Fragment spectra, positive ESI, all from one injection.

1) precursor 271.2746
81.071(7)
83.087(5)
95.086(8) C7H11+
99.045(7)
109.103(5)
159.020(9)
195.138(7)
240.210(6)
240.232(100) C15H30NO+ (loss of CH5N)
241.235(21)
254.248(16) C16H32NO+ (loss of NH3)
271.274(29) C16H35N2O+ precursor
Annotation?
[M+H]+ of C16H34N2O; a weak lead is putrescine-C12:0, CCCCCCCCCCCC(=O)NCCCCN or something close to it. A better scan would help confirm this. Estimated probability 0.52. It comes off at 260 s.

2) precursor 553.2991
208.001(2)
243.881(2)
259.082(2) C11H15O7+
262.211(2)
331.083(3)
391.246(2) C21H36NaO5+
483.219(2) C22H36NaO10+ (loss of C5H10)
553.298(100) C27H46NaO10+ precursor
Identity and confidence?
Best ion formula, uncertain: C27H46NaO10+. Estimated probability 0.51. It comes off at 259 s.

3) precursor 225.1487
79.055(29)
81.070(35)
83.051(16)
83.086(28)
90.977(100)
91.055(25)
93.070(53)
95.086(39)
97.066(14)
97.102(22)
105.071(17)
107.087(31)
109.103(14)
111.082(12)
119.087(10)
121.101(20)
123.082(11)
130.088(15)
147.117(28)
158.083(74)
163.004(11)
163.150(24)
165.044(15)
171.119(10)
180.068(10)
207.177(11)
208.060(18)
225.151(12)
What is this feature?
Composition C13H21O3+; not identified further. It comes off at 259 s.

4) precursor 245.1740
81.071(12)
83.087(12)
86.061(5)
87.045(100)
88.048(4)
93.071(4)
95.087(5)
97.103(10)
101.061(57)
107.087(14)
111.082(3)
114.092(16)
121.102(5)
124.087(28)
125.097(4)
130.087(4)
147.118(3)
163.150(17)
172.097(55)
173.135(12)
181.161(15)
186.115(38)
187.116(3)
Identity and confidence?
Fragments with one fitting formula: 124.087 C6H10N3+, 87.045 C4H7O2+. Formula: undetermined. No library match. It comes off at 260 s.

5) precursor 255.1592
81.071(5)
83.087(5)
87.045(14) C4H7O2+
95.087(12)
107.087(6)
109.102(22) C8H13+
111.082(5)
125.098(5)
135.082(6)
137.096(8) C9H13O+
139.075(13) C8H11O2+
149.133(13) C11H17+
151.148(10) C11H19+
167.145(10)
172.097(19)
173.100(15)
175.148(9) C13H19+ (loss of CH4O4)
191.146(5)
193.162(6)
195.138(100) C12H19O2+ (loss of C2H4O2)
196.141(16)
221.156(5)
232.932(7)
250.943(6)
255.159(10) C14H23O4+ precursor
Identity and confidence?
Best ion formula, uncertain: C14H23O4+. A better scan would help confirm this. Estimated probability 0.84. It comes off at 257 s.

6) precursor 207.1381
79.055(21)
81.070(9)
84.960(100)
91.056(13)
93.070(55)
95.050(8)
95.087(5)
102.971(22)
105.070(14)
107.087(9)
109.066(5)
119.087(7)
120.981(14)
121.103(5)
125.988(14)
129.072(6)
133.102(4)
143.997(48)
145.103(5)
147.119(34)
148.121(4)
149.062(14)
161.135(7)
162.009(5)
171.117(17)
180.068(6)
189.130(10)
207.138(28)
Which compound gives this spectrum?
Composition C13H19O2+; not identified further. A better scan would help confirm this. Some main peaks are unassigned, so the spectrum may be mixed. It comes off at 259 s.

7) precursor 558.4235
82.987(5)
115.077(6) C6H11O2+
117.091(66) C6H13O2+
134.987(5)
145.030(22)
146.033(10)
169.052(9)
175.135(29) C12H17N+•
177.055(100) C10H9O3+
178.058(64)
233.176(6) C12H25O4+
239.182(5)
278.773(7)
348.895(6)
Which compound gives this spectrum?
Best ion formula, uncertain: C27H60NO10+. Estimated probability 0.72. It comes off at 256 s.

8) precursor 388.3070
81.071(7)
86.062(5)
90.978(6)
93.071(6)
95.087(5)
111.045(13) C6H7O2+
123.118(5) C9H15+
155.070(100) C8H11O3+
163.039(56)
164.106(5) C10H14NO+
172.936(5)
173.083(34)
217.110(22)
251.092(5)
319.030(5)
345.157(6)
Best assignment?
Best ion formula, uncertain: C21H42NO5+. A better scan would help confirm this. Estimated probability 0.72. It comes off at 259 s.

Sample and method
Source: Zea mays
MS platform: Q-Exactive
Study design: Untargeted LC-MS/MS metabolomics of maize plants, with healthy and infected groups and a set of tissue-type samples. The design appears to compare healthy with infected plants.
Method: Q-Exactive LC-MS/MS
Health: infected
Study: 3D-Maize I
